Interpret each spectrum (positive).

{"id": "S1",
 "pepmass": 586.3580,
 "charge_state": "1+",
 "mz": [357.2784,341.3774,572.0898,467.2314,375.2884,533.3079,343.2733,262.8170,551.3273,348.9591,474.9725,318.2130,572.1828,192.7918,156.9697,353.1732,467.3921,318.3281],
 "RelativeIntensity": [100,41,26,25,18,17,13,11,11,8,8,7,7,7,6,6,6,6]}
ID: Tentatively CC(CCC(=O)O)C1CCC2C3C(O)CC4CC(OC5OC(C(=O)O)C(O)C(O)C5O)CCC4(C)C3CCC12C or a related isomer (C30H48O10, [M+NH4]+). RT 512 s.
Peaks:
357.2784: C24H37O2+
375.2884: C24H39O3+
533.3079: C30H45O8+ (2 H2O + NH3 lost)
Chance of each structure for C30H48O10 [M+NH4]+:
deoxycholic acid 3-glucuronide, CC(CCC(=O)O)C1CCC2C3CCC4CC(OC5OC(C(=O)O)C(O)C(O)C5O)CCC4(C)C3CC(O)C12C 19%
CC(CCC(=O)O)C1CCC2C3C(O)CC4CC(OC5OC(C(=O)O)C(O)C(O)C5O)CCC4(C)C3CCC12C 18%
hyodeoxycholate 6-O-(beta-glucuronate), CC(CCC(=O)O)C1CCC2C3CC(OC4OC(C(=O)O)C(O)C(O)C4O)C4CC(O)CCC4(C)C3CCC12C 14%
something else 49%

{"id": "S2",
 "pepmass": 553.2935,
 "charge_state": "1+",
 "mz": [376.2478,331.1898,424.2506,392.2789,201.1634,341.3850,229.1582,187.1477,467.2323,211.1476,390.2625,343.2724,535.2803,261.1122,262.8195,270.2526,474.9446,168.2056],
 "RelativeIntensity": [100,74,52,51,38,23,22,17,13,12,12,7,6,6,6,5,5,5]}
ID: Tentative composition C28H45N2O7S+. RT 518 s.
Peaks:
187.1477: C14H19+
201.1634: C15H21+
211.1476: C16H19+
229.1582: C16H21O+
261.1122: C15H17O4+
331.1898: C20H27O4+
343.2724: C22H35N2O+
376.2478: C22H34NO4+
390.2625: C23H36NO4+
392.2789: C23H38NO4+
424.2506: C23H38NO4S+
467.2323: C24H37NO6S+•

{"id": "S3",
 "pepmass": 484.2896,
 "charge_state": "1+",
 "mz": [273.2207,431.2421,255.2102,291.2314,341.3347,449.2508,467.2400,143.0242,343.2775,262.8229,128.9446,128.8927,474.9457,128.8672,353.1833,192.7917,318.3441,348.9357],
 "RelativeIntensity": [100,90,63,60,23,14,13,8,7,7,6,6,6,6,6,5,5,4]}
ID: Tentatively Androsterone glucuronide, CC12CCC3C(CCC4CC(OC5OC(C(=O)O)C(O)C(O)C5O)CCC43C)C1CCC2=O or a related isomer (C25H38O8, [M+NH4]+). RT 522 s.
Peaks:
255.2102: C19H27+
273.2207: C19H29O+
291.2314: C19H31O2+
431.2421: C25H35O6+ (2 H2O + NH3 lost)
449.2508: C25H37O7+ (H2O + NH3 lost)
Chance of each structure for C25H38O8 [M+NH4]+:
Androsterone glucuronide, CC12CCC3C(CCC4CC(OC5OC(C(=O)O)C(O)C(O)C5O)CCC43C)C1CCC2=O 54%
5alpha-dihydrotestosterone 17-O-(beta-glucuronate), CC12CCC(=O)CC1CCC1C2CCC2(C)C(OC3OC(C(=O)O)C(O)C(O)C3O)CCC12 13%
CC12CCC3C(CCC4CC(OC(=O)C5OC(O)C(O)C(O)C5O)CCC43C)C1CCC2=O 7%
something else 26%

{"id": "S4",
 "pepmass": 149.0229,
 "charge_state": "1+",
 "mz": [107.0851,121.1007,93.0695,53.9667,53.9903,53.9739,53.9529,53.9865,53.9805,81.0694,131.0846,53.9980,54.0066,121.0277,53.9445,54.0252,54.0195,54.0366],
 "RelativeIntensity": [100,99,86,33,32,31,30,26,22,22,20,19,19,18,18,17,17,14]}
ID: Tentative composition C8H5O3+. Possibly formed in the source. Much of the strong signal is not assigned to this ion. RT 528 s.

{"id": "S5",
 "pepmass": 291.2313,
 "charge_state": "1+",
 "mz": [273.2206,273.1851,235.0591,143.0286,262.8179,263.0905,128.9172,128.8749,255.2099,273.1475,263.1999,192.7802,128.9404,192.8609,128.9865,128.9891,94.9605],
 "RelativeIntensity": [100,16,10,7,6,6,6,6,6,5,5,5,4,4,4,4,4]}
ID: Likely formula C19H30O2 ([M+H]+, ion C19H31O2+). RT 530 s.
Peaks:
255.2099: C19H27+ (2 H2O lost)
263.1999: C17H27O2+ (C2H4 lost)
273.2206: C19H29O+ (H2O lost)
Chance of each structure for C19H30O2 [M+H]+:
Dihydrotestosterone, CC12CCC3C(CCC4CC(=O)CCC43C)C1CCC2O 20%
CC12CCC(O)CC1CCC1C3CCCC(=O)C3CCC12 6%
CC12CCCC1C1CC(O)C3=CC(O)CCC3(C)C1CC2 6%
something else 68%

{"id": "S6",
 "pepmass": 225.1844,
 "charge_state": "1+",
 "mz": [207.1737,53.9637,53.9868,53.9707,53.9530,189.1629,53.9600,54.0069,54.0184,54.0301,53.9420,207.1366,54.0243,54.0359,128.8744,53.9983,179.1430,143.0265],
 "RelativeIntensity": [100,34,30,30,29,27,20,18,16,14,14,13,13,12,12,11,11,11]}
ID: Tentative composition C14H25O2+. Much of the strong signal is not assigned to this ion. RT 530 s.

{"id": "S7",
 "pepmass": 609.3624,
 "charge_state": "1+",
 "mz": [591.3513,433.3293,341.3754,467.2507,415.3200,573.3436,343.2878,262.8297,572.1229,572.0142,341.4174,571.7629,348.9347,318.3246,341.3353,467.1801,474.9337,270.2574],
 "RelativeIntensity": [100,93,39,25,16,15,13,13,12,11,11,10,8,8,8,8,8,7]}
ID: Tentative composition C33H53O10+. RT 532 s.
Peaks:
415.3200: C27H43O3+
433.3293: C27H45O4+
591.3513: C33H51O9+ (H2O lost)

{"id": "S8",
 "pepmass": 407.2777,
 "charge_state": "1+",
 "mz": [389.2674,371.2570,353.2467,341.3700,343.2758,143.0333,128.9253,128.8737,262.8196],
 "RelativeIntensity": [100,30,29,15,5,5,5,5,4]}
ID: Tentative composition C24H39O5+. Class: Steroids and steroid derivatives. RT 535 s.
Peaks:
143.0333: C6H7O4+
353.2467: C24H33O2+ (3 H2O lost)
371.2570: C24H35O3+ (2 H2O lost)
389.2674: C24H37O4+ (H2O lost)

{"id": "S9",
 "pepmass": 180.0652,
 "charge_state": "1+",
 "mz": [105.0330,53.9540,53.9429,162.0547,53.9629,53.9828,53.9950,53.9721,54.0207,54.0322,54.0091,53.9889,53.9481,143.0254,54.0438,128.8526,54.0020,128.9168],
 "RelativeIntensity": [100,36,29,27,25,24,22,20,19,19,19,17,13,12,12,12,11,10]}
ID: Likely formula C9H9NO3 ([M+H]+, ion C9H10NO3+). Much of the strong signal is not assigned to this ion. RT 535 s.

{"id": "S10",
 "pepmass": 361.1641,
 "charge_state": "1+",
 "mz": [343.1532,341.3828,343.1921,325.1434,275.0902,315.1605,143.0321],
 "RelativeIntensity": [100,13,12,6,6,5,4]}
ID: Likely formula C20H24O6 ([M+H]+, ion C20H25O6+). RT 547 s.
Peaks:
275.0902: C15H15O5+ (C5H10O lost)
325.1434: C20H21O4+ (2 H2O lost)
343.1532: C20H23O5+ (H2O lost)

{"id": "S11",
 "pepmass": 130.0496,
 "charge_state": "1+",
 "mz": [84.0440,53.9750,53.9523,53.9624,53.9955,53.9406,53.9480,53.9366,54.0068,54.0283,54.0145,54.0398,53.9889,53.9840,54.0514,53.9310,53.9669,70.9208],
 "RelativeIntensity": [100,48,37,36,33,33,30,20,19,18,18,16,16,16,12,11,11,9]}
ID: The ion is C5H8NO3+. This scan alone may not settle the call. Much of the strong signal is not assigned to this ion. RT 564 s.

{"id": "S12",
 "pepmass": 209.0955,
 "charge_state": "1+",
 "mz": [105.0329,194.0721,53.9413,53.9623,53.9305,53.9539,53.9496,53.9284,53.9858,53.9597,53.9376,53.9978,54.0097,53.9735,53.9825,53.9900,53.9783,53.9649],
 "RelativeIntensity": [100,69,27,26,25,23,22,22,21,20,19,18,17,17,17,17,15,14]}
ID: Tentative composition C15H13O+. Much of the strong signal is not assigned to this ion. RT 568 s.

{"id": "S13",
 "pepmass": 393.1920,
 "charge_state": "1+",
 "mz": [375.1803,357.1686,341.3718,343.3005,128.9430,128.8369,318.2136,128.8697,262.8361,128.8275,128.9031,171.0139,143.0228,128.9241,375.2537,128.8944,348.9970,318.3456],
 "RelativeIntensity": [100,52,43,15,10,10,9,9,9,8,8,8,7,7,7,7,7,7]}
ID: Tentative composition C22H25N4O3+. RT 568 s.

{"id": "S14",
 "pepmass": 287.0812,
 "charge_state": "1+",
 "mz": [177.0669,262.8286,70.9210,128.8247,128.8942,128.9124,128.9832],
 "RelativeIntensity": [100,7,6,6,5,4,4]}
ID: Likely formula C9H20O6P2 ([M+H]+, ion C9H21O6P2+). This scan alone may not settle the call. RT 576 s.
Peaks:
177.0669: C7H14O3P+
Chance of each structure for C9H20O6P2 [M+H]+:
CCC1(COP(C)(=O)OC)COP(C)(=O)OC1 24%
something else 76%

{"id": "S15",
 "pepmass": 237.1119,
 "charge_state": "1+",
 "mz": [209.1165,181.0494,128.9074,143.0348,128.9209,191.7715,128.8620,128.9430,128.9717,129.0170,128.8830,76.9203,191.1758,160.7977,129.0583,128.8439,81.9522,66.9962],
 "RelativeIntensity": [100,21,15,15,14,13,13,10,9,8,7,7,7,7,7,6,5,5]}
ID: Tentative composition C13H17O4+. RT 583 s.
Peaks:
129.0170: C5H5O4+
181.0494: C9H9O4+ (C4H8 lost)
209.1165: C12H17O3+ (CO lost)

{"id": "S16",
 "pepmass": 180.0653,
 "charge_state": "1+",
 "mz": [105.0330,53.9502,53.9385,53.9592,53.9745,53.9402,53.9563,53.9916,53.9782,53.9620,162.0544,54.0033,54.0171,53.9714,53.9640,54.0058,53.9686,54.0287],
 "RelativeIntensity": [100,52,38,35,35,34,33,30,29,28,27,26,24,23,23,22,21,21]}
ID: The ion is C9H10NO3+. This scan alone may not settle the call. Much of the strong signal is not assigned to this ion. RT 583 s.

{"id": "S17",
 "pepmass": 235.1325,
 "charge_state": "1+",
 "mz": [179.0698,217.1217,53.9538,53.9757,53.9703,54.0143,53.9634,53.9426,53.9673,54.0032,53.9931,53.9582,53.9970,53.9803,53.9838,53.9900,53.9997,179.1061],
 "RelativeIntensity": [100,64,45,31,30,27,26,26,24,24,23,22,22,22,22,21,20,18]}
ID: The ion is C14H19O3+. Much of the strong signal is not assigned to this ion. RT 596 s.

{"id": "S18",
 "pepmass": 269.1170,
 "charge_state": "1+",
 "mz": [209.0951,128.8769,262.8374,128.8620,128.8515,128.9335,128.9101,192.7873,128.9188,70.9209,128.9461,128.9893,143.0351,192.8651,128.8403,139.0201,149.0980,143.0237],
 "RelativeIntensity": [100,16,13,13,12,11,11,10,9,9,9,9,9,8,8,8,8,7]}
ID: Tentative composition C17H17O3+. RT 609 s.
Peaks:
209.0951: C15H13O+ (C2H4O2 lost)

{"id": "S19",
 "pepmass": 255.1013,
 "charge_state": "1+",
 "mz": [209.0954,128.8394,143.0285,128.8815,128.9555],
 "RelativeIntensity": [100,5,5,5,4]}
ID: Tentative formulas, best first: C16H15O3+ 0.24. Neutral losses: CH2O2 to 209.0954. RT 613 s.

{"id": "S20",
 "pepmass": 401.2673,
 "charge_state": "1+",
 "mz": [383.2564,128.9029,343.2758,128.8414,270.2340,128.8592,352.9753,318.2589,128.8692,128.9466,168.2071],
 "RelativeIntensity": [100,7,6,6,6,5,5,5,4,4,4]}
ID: Tentative composition C25H37O4+. This scan alone may not settle the call. RT 655 s.
Peaks:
383.2564: C25H35O3+ (H2O lost)

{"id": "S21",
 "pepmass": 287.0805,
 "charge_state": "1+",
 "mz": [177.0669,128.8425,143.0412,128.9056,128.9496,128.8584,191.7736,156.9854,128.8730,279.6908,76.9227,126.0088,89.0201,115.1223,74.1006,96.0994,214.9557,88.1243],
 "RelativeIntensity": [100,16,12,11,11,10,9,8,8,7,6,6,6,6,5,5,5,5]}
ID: Tentatively CCC1(COP(C)(=O)OC)COP(C)(=O)OC1 (C9H20O6P2, [M+H]+). RT 683 s.
Peaks:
177.0669: C7H14O3P+
Chance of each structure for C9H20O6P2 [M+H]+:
CCC1(COP(C)(=O)OC)COP(C)(=O)OC1 57%
something else 43%

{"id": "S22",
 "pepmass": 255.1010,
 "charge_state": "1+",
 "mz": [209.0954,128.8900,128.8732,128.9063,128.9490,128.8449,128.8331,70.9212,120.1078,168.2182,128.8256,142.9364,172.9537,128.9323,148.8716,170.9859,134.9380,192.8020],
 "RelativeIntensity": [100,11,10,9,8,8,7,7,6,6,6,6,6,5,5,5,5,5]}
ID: Likely formula C16H14O3 ([M+H]+, ion C16H15O3+). RT 712 s.
Peaks:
209.0954: C15H13O+ (CH2O2 lost)
Chance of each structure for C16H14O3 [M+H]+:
Ketoprofen, CC(C(=O)O)c1cccc(C(=O)c2ccccc2)c1 17%
something else 83%

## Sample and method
Species: Homo sapiens
MS platform: LTQ Orbitrap
Treatment: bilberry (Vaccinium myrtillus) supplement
Time: 24 h
Material: urine
Method: positive ionization, DDA, LTQ Orbitrap
Project: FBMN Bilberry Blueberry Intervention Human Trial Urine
